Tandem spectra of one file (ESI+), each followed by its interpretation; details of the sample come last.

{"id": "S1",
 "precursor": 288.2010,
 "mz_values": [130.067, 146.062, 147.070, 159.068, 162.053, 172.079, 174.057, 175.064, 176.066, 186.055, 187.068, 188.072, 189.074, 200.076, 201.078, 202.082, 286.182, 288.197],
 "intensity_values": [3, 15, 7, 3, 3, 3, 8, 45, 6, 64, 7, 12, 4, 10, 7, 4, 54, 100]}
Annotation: Probably not a sample metabolite as such: calcium adduct ion, CaC17H30N+. Observed at 6.8 min.

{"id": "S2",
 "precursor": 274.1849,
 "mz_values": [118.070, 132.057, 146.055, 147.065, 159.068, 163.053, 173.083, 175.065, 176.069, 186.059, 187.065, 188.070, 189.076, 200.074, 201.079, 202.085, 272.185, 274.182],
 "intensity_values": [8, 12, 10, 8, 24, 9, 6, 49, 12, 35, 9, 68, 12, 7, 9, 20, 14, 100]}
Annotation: Probably not a sample metabolite as such: calcium adduct ion, CaC16H28N+. Observed at 6.8 min.

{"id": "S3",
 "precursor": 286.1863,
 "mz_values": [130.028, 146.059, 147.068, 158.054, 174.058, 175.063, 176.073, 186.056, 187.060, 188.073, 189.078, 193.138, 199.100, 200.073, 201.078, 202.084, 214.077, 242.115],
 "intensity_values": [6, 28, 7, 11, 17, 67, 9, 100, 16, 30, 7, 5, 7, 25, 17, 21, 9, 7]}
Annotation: Probably not a sample metabolite as such: calcium adduct ion, CaC17H28N+. Observed at 6.7 min.

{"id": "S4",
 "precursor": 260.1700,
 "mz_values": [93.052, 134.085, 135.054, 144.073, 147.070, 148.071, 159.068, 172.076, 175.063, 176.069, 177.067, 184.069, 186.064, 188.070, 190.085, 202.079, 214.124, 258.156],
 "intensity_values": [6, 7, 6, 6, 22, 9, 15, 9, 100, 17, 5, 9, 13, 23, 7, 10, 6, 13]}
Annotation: Probably not a sample metabolite as such: calcium adduct ion, CaC15H26N+. This scan alone may not settle the call. Observed at 6.9 min.

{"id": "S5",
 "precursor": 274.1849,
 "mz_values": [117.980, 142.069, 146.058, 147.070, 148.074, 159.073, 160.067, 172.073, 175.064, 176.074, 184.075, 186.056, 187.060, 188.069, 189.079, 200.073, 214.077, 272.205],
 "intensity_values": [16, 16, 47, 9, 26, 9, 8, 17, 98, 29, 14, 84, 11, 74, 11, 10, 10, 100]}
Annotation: Likely formula C17H23NO2 ([M+H]+, ion C17H24NO2+). Observed at 6.9 min.

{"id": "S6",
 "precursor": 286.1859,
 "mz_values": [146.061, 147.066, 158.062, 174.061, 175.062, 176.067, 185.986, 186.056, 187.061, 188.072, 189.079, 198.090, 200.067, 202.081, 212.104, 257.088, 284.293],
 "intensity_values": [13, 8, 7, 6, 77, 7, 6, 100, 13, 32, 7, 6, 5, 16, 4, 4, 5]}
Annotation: Probably not a sample metabolite as such: calcium adduct ion, CaC17H28N+. Observed at 6.6 min.

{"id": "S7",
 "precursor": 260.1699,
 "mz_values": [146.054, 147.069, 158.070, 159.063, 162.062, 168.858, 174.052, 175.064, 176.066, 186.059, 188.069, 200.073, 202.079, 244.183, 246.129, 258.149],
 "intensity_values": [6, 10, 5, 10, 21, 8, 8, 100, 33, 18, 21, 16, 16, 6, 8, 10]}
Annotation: Probably not a sample metabolite as such: calcium adduct ion, CaC15H26N+. This scan alone may not settle the call. Observed at 6.7 min.

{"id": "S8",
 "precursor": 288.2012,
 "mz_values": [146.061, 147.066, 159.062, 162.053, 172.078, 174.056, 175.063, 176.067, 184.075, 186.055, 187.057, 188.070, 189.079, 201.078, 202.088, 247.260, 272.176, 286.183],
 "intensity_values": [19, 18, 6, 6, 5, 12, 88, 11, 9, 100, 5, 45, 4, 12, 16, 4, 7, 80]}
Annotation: Probably not a sample metabolite as such: calcium adduct ion, CaC17H30N+. Observed at 6.8 min.

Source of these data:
Organism or sample type: Pseudomonas aeruginosa
Mass spectrometer: microTOF LC
Preparation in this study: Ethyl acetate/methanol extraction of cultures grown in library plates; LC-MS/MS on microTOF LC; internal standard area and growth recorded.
Strain: PA14
Genotype: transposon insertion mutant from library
Extract: ethyl acetate/methanol
Dataset: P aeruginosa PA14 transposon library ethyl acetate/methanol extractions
